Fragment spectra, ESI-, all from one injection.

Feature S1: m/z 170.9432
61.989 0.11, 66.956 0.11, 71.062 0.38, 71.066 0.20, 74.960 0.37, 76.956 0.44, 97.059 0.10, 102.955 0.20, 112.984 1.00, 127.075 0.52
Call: Reads as inorganic or metal-containing ion. The spectrum may be mixed. RT = 33.5 min CE 21.5.

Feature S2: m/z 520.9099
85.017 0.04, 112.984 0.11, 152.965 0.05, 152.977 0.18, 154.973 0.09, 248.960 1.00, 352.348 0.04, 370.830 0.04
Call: Reads as inorganic or metal-containing ion. RT = 33.5 min CE 21.5.

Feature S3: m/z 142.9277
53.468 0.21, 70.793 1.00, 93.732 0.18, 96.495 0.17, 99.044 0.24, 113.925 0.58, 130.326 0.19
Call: Reads as inorganic or metal-containing ion. A better scan would help confirm this. RT = 33.5 min CE 21.5.

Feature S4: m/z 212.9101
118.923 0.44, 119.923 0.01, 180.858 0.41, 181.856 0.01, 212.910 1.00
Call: Reads as inorganic or metal-containing ion. RT = 33.5 min CE 21.5.

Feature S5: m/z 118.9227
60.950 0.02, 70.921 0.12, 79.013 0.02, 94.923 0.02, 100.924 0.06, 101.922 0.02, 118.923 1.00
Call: Reads as inorganic or metal-containing ion. A better scan would help confirm this. The spectrum may be mixed. RT = 33.5 min CE 21.5.

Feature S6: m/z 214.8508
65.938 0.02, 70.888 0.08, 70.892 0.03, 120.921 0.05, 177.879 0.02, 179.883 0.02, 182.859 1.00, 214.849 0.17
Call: Reads as inorganic or metal-containing ion. A better scan would help confirm this. The spectrum may be mixed. RT = 33.5 min CE 21.5.

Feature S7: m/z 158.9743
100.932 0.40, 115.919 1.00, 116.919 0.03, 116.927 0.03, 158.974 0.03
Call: Reads as inorganic or metal-containing ion. RT = 33.5 min CE 21.5.

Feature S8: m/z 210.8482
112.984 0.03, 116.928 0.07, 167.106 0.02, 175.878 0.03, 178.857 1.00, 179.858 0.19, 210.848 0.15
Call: Reads as inorganic or metal-containing ion. RT = 33.5 min CE 21.5.

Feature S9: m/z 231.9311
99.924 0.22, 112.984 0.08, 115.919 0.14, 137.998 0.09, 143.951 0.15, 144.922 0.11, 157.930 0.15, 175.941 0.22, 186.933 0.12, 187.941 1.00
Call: Reads as inorganic or metal-containing ion. RT = 33.5 min CE 21.5.

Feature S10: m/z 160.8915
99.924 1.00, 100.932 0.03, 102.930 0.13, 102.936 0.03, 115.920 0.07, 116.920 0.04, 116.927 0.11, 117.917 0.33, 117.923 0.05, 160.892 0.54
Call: Reads as inorganic or metal-containing ion. The spectrum may be mixed. RT = 33.5 min CE 21.5.

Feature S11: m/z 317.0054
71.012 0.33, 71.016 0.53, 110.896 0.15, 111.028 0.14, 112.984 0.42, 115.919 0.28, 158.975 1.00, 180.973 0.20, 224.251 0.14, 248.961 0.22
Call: Reads as inorganic or metal-containing ion. RT = 33.5 min CE 21.5.

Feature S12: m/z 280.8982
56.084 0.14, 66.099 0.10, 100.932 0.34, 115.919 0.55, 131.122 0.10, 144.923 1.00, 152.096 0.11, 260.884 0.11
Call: Reads as inorganic or metal-containing ion. RT = 33.5 min CE 21.5.

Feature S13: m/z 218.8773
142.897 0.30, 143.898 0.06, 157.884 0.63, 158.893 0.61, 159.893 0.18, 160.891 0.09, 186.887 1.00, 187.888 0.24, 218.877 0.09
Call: Reads as inorganic or metal-containing ion. RT = 33.5 min CE 21.5.

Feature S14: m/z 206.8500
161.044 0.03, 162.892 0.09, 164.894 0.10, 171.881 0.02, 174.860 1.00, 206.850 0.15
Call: Reads as inorganic or metal-containing ion. RT = 33.5 min CE 21.5.

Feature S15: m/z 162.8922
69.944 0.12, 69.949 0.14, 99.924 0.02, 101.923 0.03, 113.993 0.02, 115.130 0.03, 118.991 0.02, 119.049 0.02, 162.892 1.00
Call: Reads as inorganic or metal-containing ion. A better scan would help confirm this. RT = 33.5 min CE 21.5.

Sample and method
Organism: Solanum lycopersicum
Acquired on: Thermo Q Exactive Plus Orbitrap
Method: C30 reversed phase, negative mode
Treatment: hypoxia (48 h waterlogging)
Material: roots
Strain: Moneymaker
Extract: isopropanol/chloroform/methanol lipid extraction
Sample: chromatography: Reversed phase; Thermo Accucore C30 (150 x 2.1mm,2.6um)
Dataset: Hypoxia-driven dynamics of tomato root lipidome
